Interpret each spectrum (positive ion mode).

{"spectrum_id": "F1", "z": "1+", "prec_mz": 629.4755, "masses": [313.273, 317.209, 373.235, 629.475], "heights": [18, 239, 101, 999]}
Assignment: Best ion formula, uncertain: C37H66NaO6+. It comes off at 8.0 min.

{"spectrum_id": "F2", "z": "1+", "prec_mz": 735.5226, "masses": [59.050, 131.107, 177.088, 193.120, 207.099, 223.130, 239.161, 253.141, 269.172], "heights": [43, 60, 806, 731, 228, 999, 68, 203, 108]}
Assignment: Fragments with one fitting formula: 131.107 C7H15O2+. Ranked ion formulas (unconfirmed): C37H76NaO12+, score 0.27. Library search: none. It comes off at 8.0 min.

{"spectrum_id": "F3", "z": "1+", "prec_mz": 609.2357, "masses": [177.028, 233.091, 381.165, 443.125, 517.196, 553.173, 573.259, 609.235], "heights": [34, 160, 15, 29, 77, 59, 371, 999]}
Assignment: Precursor loses HCl to 573.259, C4H8 to 553.173. No formula scored well. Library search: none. It comes off at 8.0 min.

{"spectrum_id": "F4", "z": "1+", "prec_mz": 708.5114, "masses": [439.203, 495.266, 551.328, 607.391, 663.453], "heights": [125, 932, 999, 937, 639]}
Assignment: Precursor loses C2H7N to 663.453. Ranked ion formulas (unconfirmed): C44H71NO4P+, score 0.16. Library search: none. It comes off at 8.0 min.

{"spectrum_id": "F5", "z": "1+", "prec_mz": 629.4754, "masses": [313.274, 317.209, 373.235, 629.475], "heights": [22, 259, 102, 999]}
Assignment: Best ion formula, uncertain: C37H66NaO6+. It comes off at 8.0 min.

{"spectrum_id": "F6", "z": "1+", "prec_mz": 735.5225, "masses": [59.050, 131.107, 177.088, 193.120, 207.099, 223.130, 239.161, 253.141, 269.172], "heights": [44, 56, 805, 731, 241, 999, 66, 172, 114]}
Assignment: Fragments with one fitting formula: 131.107 C7H15O2+. Ranked ion formulas (unconfirmed): C37H76NaO12+, score 0.27. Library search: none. It comes off at 8.0 min.

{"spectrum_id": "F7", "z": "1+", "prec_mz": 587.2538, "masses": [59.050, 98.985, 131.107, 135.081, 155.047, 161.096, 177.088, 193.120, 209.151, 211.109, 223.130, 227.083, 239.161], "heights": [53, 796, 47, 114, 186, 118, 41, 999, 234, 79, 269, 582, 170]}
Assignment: Fragments with one fitting formula: 135.081 C9H11O+, 59.050 C3H7O+. No formula scored well. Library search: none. It comes off at 8.0 min.

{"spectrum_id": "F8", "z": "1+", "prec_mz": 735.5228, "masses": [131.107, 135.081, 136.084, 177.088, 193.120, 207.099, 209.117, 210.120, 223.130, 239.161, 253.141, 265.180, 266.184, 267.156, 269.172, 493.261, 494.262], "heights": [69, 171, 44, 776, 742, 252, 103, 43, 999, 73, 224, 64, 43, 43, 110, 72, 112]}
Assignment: Fragments with one fitting formula: 135.081 C9H11O+, 131.107 C7H15O2+. No formula scored well. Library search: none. It comes off at 8.1 min.

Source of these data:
Organism or sample type: Pinus banksiana
Instrument: Orbitrap Fusion
Setting: botanical garden, adult live plants
Material: leaf
Study: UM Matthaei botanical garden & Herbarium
Keywords: Plant peptides
Repository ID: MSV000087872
